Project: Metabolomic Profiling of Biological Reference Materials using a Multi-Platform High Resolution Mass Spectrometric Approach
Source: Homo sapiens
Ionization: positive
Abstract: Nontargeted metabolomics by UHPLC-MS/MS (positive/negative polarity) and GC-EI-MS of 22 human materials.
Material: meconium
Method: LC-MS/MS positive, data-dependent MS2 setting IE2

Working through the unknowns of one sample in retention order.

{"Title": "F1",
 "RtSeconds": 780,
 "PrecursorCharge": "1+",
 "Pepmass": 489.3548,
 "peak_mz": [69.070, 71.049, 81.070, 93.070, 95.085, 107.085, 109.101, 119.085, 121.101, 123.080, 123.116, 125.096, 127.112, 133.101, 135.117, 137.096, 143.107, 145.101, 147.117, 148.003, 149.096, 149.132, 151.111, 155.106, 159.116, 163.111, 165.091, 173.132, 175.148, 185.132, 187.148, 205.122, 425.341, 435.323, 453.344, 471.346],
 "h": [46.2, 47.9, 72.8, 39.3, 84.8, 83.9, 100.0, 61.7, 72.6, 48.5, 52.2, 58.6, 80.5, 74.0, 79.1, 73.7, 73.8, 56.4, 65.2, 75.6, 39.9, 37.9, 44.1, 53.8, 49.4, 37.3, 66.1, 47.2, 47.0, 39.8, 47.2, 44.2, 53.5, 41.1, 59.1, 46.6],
 "ann": ["C5H9+", "C4H7O+", "C6H9+", "C7H9+", "C7H11+", "C8H11+", "C8H13+", "C9H11+", "C9H13+", "C8H11O+", "C9H15+", "C8H13O+", "C8H15O+", "C10H13+", "C10H15+", "C9H13O+", "C8H15O2+", "C11H13+", "C11H15+", "", "C10H13O+", "C11H17+", "C10H15O+", "C9H15O2+", "C12H15+", "C11H15O+", "C10H13O2+", "C13H17+", "C13H19+", "C14H17+", "C14H19+", "C13H17O2+", "C29H45O2+ loss of CH2O2 + H2O", "", "", "C30H47O4+ loss of H2O"]}
Call: Best ion formula, uncertain: C30H49O5+.

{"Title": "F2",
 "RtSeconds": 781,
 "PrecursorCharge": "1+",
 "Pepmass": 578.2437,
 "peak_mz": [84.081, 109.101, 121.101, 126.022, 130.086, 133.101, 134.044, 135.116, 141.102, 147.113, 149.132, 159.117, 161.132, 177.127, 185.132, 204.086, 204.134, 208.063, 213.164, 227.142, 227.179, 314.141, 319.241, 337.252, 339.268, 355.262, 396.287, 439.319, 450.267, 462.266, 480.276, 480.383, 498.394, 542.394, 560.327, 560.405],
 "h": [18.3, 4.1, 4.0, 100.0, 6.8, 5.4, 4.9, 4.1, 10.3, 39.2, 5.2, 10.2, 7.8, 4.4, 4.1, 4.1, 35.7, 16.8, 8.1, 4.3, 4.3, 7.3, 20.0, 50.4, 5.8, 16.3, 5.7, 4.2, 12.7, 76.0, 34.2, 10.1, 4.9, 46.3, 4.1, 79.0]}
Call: Composition C26H44NO9S2+; not identified further.

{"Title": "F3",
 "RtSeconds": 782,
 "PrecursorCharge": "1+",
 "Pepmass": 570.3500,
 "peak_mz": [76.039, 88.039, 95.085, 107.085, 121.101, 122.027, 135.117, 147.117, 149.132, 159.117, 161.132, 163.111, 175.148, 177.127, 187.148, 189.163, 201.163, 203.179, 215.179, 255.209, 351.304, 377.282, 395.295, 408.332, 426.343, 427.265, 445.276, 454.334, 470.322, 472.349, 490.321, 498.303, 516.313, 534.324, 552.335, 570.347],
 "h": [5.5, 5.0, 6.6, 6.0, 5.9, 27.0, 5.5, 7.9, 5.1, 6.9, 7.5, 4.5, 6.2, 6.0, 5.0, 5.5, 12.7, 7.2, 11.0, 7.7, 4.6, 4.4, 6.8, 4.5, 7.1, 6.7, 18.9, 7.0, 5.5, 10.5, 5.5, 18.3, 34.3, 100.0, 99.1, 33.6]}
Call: Small ions: 161.132 C12H17+, 159.117 C12H15+, 149.132 C11H17+, 147.117 C11H15+, 135.117 C10H15+, 121.101 C9H13+, 107.085 C8H11+, 95.085 C7H11+, 88.039 C3H6NO2+, 76.039 C2H6NO2+.
